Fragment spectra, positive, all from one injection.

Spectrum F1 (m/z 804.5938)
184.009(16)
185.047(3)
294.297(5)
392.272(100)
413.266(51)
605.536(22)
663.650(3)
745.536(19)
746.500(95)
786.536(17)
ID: Composition C47H83NO7P+; not identified further. A better scan would help confirm this. Retention 22.5 min.

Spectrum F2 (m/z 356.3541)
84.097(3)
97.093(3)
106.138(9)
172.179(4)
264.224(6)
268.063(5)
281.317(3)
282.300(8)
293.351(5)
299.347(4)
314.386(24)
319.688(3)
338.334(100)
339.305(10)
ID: Tentative composition C22H46NO2+. Much of the strong signal is not assigned to this ion. Retention 22.4 min.

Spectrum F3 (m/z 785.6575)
184.037(100) [C4H11NO5P+]
644.682(4)
724.680(2)
725.576(14) [C42H80NO6P+•]
726.543(5)
742.537(3)
767.701(14)
ID: Likely the lipid SM 40:2;O2 (C45H89N2O6P, [M+H]+). A better scan would help confirm this. Confidence 0.79. Retention 22.5 min.

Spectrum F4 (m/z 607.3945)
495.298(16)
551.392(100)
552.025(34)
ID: Tentative composition C38H56O4P+. A better scan would help confirm this. Much of the strong signal is not assigned to this ion. Retention 21.4 min.

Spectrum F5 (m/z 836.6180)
146.983(100) [C2H5NaO4P+]
184.075(33)
265.255(2)
293.286(2)
467.257(5) [C23H41NaO6P+]
631.571(42) [C41H75O4+]
651.594(3)
652.596(9)
653.552(79)
776.589(3)
777.545(25) [C43H79NaO8P+]
836.622(9) [C46H88NNaO8P+ precursor]
ID: Ion C46H88NNaO8P+, likely [M+Na]+ of C46H88NO8P; structure open. Likely class: Glycerophospholipids. A better scan would help confirm this. Confidence 0.78. Retention 22.4 min.

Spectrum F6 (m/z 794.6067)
95.086(7) [C7H11+]
97.102(22) [C7H13+]
109.102(6) [C8H13+]
111.117(11) [C8H15+]
120.967(6)
123.118(4)
125.133(4)
146.983(85) [C2H5NaO4P+]
164.009(10) [C2H8NNaO4P+]
184.074(56)
307.301(4)
589.559(63) [C39H73O3+]
611.541(37) [C39H72NaO3+]
630.557(6)
652.540(8)
653.553(34)
735.534(100) [C41H77NaO7P+]
794.608(11) [C44H86NNaO7P+ precursor]
ID: A weak lead: PC O-36:2, C44H86NO7P, [M+Na]+. Confidence 0.64. Retention 21.9 min.

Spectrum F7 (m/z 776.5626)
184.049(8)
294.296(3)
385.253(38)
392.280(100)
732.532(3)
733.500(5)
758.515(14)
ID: Tentative composition C45H79NO7P+. A better scan would help confirm this. Retention 21.8 min.

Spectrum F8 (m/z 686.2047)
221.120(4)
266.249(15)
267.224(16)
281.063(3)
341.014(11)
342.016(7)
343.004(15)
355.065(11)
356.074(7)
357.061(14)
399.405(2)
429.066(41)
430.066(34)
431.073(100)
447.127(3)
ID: Likely siloxane background ion. A better scan would help confirm this. Confidence 0.93. Retention 22.0 min.

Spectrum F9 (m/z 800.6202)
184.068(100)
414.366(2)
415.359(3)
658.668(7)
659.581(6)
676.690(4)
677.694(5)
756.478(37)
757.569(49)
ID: Composition C45H87NO8P+; not identified further. A better scan would help confirm this. Much of the strong signal is not assigned to this ion. Retention 21.8 min.

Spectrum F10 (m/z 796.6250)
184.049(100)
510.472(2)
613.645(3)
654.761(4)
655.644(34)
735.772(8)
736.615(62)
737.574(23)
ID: Tentative composition C46H87NO7P+. A better scan would help confirm this. Retention 21.9 min.

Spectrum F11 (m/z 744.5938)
184.039(79) [C4H11NO5P+]
504.379(5)
603.528(100)
683.585(3)
684.539(18) [C39H75NO6P+]
685.515(8)
ID: Tentative composition C42H83NO7P+. A better scan would help confirm this. Confidence 0.81. Retention 21.8 min.

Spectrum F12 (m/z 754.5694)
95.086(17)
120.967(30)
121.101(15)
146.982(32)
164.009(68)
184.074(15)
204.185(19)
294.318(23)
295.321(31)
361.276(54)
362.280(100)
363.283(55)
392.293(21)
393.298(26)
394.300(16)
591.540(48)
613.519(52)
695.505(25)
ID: Low-mass fragments fit 95.086 C7H11+. No confident formula. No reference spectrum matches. Retention 22.1 min.

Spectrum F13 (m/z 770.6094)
184.009(100)
504.356(6)
629.530(97) [C37H74O5P+]
709.523(3)
710.547(13)
711.625(6)
ID: Tentative composition C44H85NO7P+. A better scan would help confirm this. Confidence 0.84. Retention 21.6 min.

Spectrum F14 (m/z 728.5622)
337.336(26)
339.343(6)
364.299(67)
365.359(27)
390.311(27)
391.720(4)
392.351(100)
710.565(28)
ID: Tentative composition C41H79NO7P+. A better scan would help confirm this. Retention 22.3 min.

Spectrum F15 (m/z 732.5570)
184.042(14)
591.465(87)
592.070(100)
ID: Composition C40H79NO8P+; not identified further. A better scan would help confirm this. Retention 21.8 min.

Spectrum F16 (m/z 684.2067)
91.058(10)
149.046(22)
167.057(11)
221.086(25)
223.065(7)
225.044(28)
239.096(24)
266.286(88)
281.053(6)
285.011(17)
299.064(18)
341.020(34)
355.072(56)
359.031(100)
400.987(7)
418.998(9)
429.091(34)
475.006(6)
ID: Likely siloxane background ion. Confidence 0.95. Retention 22.0 min.

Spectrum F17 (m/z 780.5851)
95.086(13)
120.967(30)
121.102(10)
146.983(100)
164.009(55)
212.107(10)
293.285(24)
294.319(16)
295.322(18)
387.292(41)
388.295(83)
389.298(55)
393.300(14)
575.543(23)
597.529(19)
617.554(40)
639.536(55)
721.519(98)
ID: Low-mass fragments fit 121.102 C9H13+, 95.086 C7H11+. No confident formula. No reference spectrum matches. Retention 22.1 min.

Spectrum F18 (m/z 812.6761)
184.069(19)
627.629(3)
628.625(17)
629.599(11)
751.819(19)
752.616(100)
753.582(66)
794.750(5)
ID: Tentative composition C47H92N2O6P+. What was isolated is the M+1 isotope of that ion. Retention 22.4 min.

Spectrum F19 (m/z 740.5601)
95.086(7) [C7H11+]
97.065(4) [C6H9O+]
97.102(4)
107.086(2)
109.102(5) [C8H13+]
120.967(5)
121.102(5) [C9H13+]
123.118(3)
135.118(4) [C10H15+]
146.983(100) [C2H5NaO4P+]
164.009(8) [C2H8NNaO4P+]
279.270(36) [C19H35O+]
535.512(24) [C35H67O3+]
557.494(12) [C35H66NaO3+]
577.523(6) [C37H69O4+]
599.505(7)
681.488(70) [C37H71NaO7P+]
740.562(10) [C40H80NNaO7P+ precursor]
ID: Ion C40H80NNaO7P+, likely [M+Na]+ of C40H80NO7P; structure open. Likely class: Glycerophospholipids. Confidence 0.88. Retention 21.4 min.

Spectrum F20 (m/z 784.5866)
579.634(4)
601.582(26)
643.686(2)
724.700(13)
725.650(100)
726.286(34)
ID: Tentative composition C42H84NNaO8P+. A better scan would help confirm this. Much of the strong signal is not assigned to this ion. Retention 22.2 min.

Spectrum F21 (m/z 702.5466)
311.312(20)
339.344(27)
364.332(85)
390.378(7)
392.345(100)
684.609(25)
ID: Tentative composition C39H77NO7P+. A better scan would help confirm this. Retention 22.2 min.

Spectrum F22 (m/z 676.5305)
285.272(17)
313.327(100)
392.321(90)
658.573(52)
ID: Composition C37H75NO7P+; not identified further. A better scan would help confirm this. Much of the strong signal is not assigned to this ion. Retention 21.9 min.

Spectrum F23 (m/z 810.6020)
146.983(100) [C2H5NaO4P+]
265.254(3)
467.256(6) [C23H41NaO6P+]
605.554(45) [C39H73O4+]
627.536(70)
751.530(26) [C41H77NaO8P+]
810.603(11) [C44H86NNaO8P+ precursor]
ID: Tentative composition C44H86NNaO8P+. A better scan would help confirm this. Confidence 0.90. Retention 22.3 min.

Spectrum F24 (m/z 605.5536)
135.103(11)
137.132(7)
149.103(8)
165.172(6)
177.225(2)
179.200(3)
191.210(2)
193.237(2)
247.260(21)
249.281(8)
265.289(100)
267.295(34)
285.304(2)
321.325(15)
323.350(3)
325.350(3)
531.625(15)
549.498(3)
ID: Tentative composition C39H73O4+. A better scan would help confirm this. Retention 22.5 min.

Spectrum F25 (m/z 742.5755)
146.983(26) [C2H5NaO4P+]
537.528(40) [C35H69O3+]
559.510(11) [C35H68NaO3+]
683.503(100) [C37H73NaO7P+]
742.577(25) [C40H82NNaO7P+ precursor]
ID: Ion C40H82NNaO7P+, likely [M+Na]+ of C40H82NO7P; structure open. Likely class: Glycerophospholipids. Confidence 0.95. Retention 21.6 min.

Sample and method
Species: Homo sapiens
Instrument: LTQ Orbitrap Velos
Treatment: viral protein ORF3a plasmid
Strain: HEK293T
Time: 48 h
Material: cells
Dataset: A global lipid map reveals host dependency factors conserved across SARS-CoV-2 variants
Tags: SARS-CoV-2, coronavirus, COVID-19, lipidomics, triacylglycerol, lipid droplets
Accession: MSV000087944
